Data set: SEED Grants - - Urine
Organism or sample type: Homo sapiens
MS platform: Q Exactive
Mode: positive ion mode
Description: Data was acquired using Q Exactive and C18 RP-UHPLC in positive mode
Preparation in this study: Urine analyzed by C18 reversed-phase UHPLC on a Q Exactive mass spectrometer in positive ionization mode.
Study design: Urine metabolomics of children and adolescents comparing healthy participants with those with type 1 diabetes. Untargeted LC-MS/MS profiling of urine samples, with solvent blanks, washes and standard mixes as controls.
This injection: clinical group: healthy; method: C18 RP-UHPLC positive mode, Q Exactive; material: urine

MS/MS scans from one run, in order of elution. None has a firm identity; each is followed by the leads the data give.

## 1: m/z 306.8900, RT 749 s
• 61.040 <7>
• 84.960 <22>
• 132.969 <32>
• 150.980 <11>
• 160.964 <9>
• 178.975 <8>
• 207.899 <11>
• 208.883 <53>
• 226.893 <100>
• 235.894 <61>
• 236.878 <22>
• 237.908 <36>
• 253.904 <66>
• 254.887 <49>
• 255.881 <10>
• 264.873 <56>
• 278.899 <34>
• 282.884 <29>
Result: Likely inorganic or metal-containing ion.

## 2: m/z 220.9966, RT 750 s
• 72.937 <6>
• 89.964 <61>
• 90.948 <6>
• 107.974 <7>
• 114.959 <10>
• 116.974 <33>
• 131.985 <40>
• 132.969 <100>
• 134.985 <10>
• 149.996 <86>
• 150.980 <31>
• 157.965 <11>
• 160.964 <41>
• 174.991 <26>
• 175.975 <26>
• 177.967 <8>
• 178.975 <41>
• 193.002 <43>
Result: Likely inorganic or metal-containing ion.

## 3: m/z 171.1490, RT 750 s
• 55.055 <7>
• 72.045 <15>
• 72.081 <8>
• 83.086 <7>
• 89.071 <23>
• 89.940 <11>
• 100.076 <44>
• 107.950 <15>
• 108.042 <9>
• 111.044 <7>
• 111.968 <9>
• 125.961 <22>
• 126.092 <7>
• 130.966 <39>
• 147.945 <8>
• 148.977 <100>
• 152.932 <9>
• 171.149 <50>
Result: Assigned ions: 126.092 C7H12NO+, 100.076 C5H10NO+, 89.071 C3H9N2O+, 83.086 C6H11+, 72.081 C4H10N+, 72.045 C3H6NO+. Ion formula probably C9H19N2O+. Some main peaks are unassigned, so the spectrum may be mixed.
